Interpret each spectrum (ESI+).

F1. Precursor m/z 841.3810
841.384  999 C41H54N8NaO10+ (precursor); 839.394  272; 781.366  142; 279.214  112; 782.370  86; 601.305  85; 661.325  83; 339.231  81; 721.335  75; 779.367  73; 839.504  66; 542.281  61; 169.102  56 C13H13+; 479.271  56; 399.258  56; 229.142  53; 539.307  47; 147.114  44; 197.132  41 C15H17+; 131.090  39; 209.131  38 C16H17+; 187.112  35 C13H15O+; 837.971  35; 171.117  34 C13H15+; 419.248  34; 781.287  34; 838.420  34; 89.057  33
Call: Best ion formula, uncertain: C41H54N8NaO10+. A better scan would help confirm this. Confidence 0.62. Elutes at 6.0 min.

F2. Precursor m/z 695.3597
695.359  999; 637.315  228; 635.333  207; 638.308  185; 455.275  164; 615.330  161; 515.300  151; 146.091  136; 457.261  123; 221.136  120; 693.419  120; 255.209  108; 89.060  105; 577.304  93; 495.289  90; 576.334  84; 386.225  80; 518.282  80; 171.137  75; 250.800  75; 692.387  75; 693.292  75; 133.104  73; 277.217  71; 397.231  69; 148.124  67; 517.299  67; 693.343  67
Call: Best ion formula, uncertain: C36H55O13+. A better scan would help confirm this. Elutes at 6.0 min.

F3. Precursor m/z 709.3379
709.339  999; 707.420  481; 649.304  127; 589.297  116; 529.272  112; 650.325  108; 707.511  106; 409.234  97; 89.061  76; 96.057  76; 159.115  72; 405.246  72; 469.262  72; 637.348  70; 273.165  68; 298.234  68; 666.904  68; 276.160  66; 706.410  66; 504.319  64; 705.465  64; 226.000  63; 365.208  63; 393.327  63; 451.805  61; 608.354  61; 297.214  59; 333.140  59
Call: Best ion formula, uncertain: C34H54NaO14+. A better scan would help confirm this. Elutes at 6.0 min.

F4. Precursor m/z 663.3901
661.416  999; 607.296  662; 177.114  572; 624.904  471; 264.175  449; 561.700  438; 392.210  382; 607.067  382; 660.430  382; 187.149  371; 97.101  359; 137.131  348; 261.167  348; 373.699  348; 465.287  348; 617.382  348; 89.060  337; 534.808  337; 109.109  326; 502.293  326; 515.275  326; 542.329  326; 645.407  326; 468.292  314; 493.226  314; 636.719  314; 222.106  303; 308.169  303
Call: Best ion formula, uncertain: C33H59O13+. A better scan would help confirm this. Elutes at 6.0 min.

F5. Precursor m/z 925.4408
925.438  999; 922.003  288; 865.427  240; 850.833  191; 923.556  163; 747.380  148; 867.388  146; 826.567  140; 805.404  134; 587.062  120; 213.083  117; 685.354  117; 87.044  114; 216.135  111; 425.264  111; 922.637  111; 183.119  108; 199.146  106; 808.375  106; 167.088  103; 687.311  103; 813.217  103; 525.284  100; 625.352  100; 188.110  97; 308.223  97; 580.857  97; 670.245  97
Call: Best ion formula, uncertain: C44H70NaO19+. Elutes at 6.0 min.

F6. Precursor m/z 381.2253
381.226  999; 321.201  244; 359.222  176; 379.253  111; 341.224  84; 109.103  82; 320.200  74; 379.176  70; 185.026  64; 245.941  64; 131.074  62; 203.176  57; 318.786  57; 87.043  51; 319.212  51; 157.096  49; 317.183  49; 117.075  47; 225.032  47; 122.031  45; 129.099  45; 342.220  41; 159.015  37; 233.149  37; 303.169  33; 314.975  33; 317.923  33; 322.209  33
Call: Best ion formula, uncertain: C19H34NaO6+. A better scan would help confirm this. Elutes at 6.1 min.

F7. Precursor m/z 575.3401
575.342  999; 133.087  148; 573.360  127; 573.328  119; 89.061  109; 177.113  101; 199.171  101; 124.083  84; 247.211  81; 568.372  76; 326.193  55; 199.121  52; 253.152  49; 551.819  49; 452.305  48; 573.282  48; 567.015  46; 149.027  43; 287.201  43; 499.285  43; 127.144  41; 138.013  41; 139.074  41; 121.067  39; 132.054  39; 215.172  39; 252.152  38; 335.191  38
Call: Best ion formula, uncertain: C29H51O11+. A better scan would help confirm this. Elutes at 6.1 min.

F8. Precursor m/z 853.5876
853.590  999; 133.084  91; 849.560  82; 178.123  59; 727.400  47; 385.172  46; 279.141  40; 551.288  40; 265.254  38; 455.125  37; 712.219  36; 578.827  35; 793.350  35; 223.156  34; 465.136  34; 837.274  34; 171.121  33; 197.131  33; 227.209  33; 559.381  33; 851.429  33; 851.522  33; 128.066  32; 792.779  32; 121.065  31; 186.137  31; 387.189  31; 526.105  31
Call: Best ion formula, uncertain: C42H86NaO15+. This ion alone may not settle the call. Elutes at 6.1 min.

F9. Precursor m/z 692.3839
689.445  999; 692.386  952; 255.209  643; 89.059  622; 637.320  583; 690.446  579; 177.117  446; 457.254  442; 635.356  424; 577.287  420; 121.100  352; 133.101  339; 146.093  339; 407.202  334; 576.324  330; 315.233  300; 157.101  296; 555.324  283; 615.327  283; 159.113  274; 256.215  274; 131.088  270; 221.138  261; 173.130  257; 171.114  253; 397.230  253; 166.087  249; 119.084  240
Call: Best ion formula, uncertain: C33H58NO14+. A better scan would help confirm this. Elutes at 6.1 min.

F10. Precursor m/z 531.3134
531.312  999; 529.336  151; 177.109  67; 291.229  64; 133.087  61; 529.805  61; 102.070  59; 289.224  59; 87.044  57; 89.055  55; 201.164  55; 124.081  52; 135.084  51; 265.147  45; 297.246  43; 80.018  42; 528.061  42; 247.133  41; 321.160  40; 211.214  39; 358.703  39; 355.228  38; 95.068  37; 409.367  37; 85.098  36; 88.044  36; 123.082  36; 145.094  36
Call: By mass alone: 87.044 C4H7O2+. Formula: undetermined. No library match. Elutes at 6.1 min.

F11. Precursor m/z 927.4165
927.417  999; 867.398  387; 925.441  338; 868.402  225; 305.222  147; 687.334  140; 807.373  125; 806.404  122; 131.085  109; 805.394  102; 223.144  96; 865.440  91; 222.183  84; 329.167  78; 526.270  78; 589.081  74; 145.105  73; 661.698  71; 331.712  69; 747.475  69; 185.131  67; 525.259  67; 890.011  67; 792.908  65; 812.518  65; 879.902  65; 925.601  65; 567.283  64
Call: Mass differences fit C2H4O2 to 867.398. By mass alone: 131.085 C10H11+. Formula: undetermined. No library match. Elutes at 6.1 min.

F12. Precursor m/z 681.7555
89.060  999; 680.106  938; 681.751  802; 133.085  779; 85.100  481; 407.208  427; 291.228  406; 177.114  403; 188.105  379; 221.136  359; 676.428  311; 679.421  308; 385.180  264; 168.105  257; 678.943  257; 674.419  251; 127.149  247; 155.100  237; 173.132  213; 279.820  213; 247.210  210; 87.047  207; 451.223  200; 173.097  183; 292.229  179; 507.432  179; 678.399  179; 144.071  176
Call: By mass alone: 173.132 C13H17+, 127.149 C9H19+, 89.060 C4H9O2+, 85.100 C6H13+. Often a marker: 89.060 (polyethylene glycol unit); isomers are possible. Formula: undetermined. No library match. Elutes at 6.1 min.

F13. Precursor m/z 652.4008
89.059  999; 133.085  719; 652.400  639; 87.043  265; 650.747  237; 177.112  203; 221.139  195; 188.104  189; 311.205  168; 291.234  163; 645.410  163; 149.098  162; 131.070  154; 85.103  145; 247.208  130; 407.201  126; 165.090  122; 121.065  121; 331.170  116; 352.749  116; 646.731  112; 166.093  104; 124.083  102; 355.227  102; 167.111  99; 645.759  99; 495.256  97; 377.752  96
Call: By mass alone: 121.065 C8H9O+, 89.059 C4H9O2+, 87.043 C4H7O2+. Often a marker: 89.059 (polyethylene glycol unit); isomers are possible. Formula: undetermined. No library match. Elutes at 6.1 min.

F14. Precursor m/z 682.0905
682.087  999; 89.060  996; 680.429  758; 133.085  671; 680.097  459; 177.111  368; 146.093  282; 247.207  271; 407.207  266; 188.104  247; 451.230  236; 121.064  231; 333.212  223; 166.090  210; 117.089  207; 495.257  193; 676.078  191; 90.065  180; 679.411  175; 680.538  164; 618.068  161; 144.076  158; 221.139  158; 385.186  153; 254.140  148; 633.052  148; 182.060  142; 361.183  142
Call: By mass alone: 144.076 C5H10N3O2+, 89.060 C4H9O2+. Often a marker: 89.060 (polyethylene glycol unit); isomers are possible. Formula: undetermined. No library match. Elutes at 6.1 min.

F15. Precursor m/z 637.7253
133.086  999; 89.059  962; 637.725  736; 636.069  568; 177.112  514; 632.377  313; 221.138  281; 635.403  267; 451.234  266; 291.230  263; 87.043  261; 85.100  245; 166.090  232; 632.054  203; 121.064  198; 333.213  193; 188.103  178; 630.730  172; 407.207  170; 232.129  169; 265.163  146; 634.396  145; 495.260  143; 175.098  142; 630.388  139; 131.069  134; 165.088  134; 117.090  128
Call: By mass alone: 133.086 C6H13O3+, 89.059 C4H9O2+, 87.043 C4H7O2+, 85.100 C6H13+. Often a marker: 133.086 (polyethylene glycol unit), 89.059 (polyethylene glycol unit); isomers are possible. Formula: undetermined. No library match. Elutes at 6.1 min.

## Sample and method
Species: Homo sapiens
Instrument: maXis
Preparation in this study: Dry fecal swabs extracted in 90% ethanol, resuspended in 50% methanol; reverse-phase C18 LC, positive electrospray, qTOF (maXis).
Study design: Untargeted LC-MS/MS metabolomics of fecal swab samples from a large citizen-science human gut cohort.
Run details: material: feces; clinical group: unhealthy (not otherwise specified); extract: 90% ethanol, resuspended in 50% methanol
Study: AmericanGut3K dataset
Tags: Fecal
